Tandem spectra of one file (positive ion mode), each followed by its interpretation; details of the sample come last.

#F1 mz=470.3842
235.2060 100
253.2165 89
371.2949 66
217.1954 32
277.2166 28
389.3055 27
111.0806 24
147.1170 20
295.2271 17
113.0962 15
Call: C27H52NO5+; most likely C27H48O5 as [M+NH4]+. No structure assigned. (p = 0.84). RT = 7.1 min

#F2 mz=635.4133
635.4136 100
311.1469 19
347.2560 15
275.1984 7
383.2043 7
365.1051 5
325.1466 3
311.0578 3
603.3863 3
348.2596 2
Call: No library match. Formula: undetermined. Mass differences fit CH4O to 603.3863. RT = 7.1 min

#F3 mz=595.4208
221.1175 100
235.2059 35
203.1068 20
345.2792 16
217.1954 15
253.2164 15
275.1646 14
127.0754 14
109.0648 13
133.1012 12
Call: Best ion formula, uncertain: C34H59O8+. (p = 0.53). RT = 7.1 min

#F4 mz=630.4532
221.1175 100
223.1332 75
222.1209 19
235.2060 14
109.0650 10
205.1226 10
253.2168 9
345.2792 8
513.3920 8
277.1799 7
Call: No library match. Formula: undetermined. Small ions: 109.0650 C7H9O+. RT = 7.1 min

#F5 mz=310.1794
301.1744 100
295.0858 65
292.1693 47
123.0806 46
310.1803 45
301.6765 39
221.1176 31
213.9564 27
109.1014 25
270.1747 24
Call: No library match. Formula: undetermined. Mass differences fit H2O to 292.1693. Small ions: 123.0806 C8H11O+, 109.1014 C8H13+. RT = 7.2 min

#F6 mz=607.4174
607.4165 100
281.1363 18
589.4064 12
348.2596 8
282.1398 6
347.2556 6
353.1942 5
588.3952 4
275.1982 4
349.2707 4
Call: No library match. Formula: undetermined. Mass differences fit H2O to 589.4064. RT = 7.2 min

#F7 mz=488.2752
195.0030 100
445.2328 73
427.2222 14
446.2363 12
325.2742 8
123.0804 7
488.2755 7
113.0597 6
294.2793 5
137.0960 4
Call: Main product ions: 445.2328 C20H39NaO7P+, 427.2222 C20H37NaO6P+, 325.2742 C20H37O3+, 195.0030 C3H9NaO6P+. A weak lead: LPE 17:1, C22H44NO7P, [M+Na]+. (p = 0.53). RT = 7.2 min

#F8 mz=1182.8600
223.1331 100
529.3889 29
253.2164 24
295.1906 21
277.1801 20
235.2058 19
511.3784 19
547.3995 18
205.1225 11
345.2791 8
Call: C66H120NO16+; most likely C33H58O8 as [2M+NH4]+. No structure assigned. This ion alone may not settle the call. (p = 0.84). RT = 7.2 min

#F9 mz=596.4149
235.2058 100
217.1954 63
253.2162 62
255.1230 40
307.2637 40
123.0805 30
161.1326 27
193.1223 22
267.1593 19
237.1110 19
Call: Best ion formula, uncertain: C33H58NO8+. This ion alone may not settle the call. (p = 0.80). RT = 7.3 min

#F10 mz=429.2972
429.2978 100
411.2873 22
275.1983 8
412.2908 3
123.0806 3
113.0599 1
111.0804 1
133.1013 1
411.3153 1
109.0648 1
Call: Fragments: 411.2873 C25H40NaO3+, 275.1983 C16H28NaO2+, 123.0806 C8H11O+, 113.0599 C6H9O2+. Best ion formula, uncertain: C25H42NaO4+. (p = 0.68). RT = 7.3 min

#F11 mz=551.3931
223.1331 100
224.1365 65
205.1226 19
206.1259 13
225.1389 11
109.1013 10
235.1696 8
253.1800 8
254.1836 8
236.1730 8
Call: Best ion formula, uncertain: C32H55O7+. This ion alone may not settle the call. (p = 0.58). RT = 7.3 min

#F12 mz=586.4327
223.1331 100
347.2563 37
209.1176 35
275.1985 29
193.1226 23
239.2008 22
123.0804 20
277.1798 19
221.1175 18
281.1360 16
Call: Peaks explained: 277.1798 C17H25O3+, 239.2008 C15H27O2+, 223.1331 C13H19O3+, 209.1176 C12H17O3+, 193.1226 C12H17O2+, 123.0804 C8H11O+. C32H60NO8+; most likely C32H56O8 as [M+NH4]+. No structure assigned. (p = 0.90). RT = 7.3 min

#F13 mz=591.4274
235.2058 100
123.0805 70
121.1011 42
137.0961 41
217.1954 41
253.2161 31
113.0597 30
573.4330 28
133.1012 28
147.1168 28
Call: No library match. Tentative formulas, best first: C35H59O7+ 0.27. Small ions: 137.0961 C9H13O+, 123.0805 C8H11O+, 121.1011 C9H13+. RT = 7.3 min

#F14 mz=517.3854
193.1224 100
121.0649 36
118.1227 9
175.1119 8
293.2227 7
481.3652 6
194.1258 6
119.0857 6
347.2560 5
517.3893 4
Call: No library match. Tentative formulas, best first: C27H53N2O7+ 0.64. The first would be C27H52N2O7 as [M+H]+. If C27H53N2O7+: fragments: 193.1224 C12H17O2+, 175.1119 C12H15O+, 121.0649 C8H9O+, 118.1227 C6H16NO+. RT = 7.3 min

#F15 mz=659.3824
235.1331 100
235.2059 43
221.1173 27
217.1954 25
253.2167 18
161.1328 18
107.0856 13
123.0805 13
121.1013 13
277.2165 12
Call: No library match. Tentative formulas, best first: C34H59O10S+ 0.63. The first would be C34H58O10S as [M+H]+. Small ions: 161.1328 C12H17+, 123.0805 C8H11O+, 107.0856 C8H11+. RT = 7.4 min

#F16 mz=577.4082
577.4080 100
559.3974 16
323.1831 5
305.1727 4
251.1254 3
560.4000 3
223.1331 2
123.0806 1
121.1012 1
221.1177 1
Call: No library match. Tentative formulas, best first: C32H58NaO7+ 0.69. The first would be C32H58O7 as [M+Na]+. If C32H58NaO7+: fragment formulas: 559.3974 C32H56NaO6+, 323.1831 C16H28NaO5+, 305.1727 C16H26NaO4+, 251.1254 C12H20NaO4+, 223.1331 C13H19O3+, 123.0806 C8H11O+. Mass differences fit H2O to 559.3974. RT = 7.5 min

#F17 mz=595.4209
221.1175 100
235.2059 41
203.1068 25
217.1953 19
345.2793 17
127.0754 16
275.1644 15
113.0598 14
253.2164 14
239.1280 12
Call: Best ion formula, uncertain: C34H59O8+. (p = 0.53). RT = 7.5 min

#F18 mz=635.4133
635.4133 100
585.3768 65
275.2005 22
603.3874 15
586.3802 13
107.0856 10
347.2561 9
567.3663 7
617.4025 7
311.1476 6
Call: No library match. Tentative formulas, best first: C34H60NaO9+ 0.22. Mass differences fit H2O to 617.4025, CH4O to 603.3874. Small ions: 107.0856 C8H11+. RT = 7.5 min

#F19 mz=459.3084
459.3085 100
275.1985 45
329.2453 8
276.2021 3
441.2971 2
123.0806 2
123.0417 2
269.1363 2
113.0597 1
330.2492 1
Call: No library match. Tentative formulas, best first: C26H44NaO5+ 0.54. The first would be C26H44O5 as [M+Na]+. Small ions: 123.0806 C8H11O+. RT = 7.5 min

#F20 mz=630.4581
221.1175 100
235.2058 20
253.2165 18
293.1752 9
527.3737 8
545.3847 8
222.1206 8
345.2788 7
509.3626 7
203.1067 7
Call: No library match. Formula: undetermined. RT = 7.5 min

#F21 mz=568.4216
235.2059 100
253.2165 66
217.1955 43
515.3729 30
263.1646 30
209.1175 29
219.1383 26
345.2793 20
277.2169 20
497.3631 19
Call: Best ion formula, uncertain: C32H58NO7+. (p = 0.57). RT = 7.5 min

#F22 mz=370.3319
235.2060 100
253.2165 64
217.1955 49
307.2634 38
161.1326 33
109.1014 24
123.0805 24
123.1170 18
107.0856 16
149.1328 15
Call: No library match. Tentative formulas, best first: C22H44NO3+ 0.28. Small ions: 161.1326 C12H17+, 123.0805 C8H11O+, 109.1014 C8H13+. RT = 7.5 min

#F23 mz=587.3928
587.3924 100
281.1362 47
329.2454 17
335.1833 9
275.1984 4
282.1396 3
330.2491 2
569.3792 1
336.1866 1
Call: Best ion formula, uncertain: C33H56NaO7+. This ion alone may not settle the call. (p = 0.88). RT = 7.6 min

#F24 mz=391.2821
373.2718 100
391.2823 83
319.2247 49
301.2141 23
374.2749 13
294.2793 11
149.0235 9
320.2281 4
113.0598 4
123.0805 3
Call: Best ion formula, uncertain: C22H40NaO4+. (p = 0.68). RT = 7.6 min

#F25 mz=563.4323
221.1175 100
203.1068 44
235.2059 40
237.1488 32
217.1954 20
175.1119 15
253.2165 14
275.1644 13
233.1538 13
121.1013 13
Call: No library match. Tentative formulas, best first: C34H59O6+ 0.43. Small ions: 121.1013 C9H13+. RT = 7.6 min

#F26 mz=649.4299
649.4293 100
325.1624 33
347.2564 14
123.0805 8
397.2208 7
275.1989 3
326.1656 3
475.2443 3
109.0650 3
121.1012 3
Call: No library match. Formula: undetermined. Small ions: 123.0805 C8H11O+, 121.1012 C9H13+, 109.0650 C7H9O+. RT = 7.6 min

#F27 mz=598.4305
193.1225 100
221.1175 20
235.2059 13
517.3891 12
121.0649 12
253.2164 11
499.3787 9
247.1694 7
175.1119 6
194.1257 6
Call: C33H60NO8+; most likely C33H56O8 as [M+NH4]+. No structure assigned. This ion alone may not settle the call. (p = 0.89). RT = 7.6 min

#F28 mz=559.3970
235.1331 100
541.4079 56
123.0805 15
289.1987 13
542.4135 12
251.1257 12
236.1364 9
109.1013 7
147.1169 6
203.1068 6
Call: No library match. Formula: undetermined. Small ions: 147.1169 C11H15+, 123.0805 C8H11O+, 109.1013 C8H13+. RT = 7.6 min

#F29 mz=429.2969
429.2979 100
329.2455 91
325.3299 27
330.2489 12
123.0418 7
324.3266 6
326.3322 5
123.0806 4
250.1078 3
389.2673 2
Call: Fragments: 329.2455 C20H34NaO2+, 123.0806 C8H11O+, 123.0418 C5H8NaO2+. C25H42NaO4+; most likely C25H42O4 as [M+Na]+. No structure assigned. (p = 0.88). RT = 7.6 min

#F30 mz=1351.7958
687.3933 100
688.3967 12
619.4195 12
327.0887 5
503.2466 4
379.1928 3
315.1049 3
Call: Ion formula C66H120NaO26+; adduct and structure open. This ion alone may not settle the call. Much of the strong signal is not assigned to this ion. RT = 7.7 min

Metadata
Organism or sample type: Variovorax sp. YR750
MS platform: Q Exactive
Method: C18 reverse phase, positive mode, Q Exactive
Strain: Variovorax sp. YR750
Material: culture supernatant
Medium: R2A
Extract: methanol-water (1:1)
Dataset: Populus trees 153 microbial isolates
Keywords: Populus tree, Plant-microbiome
Accession: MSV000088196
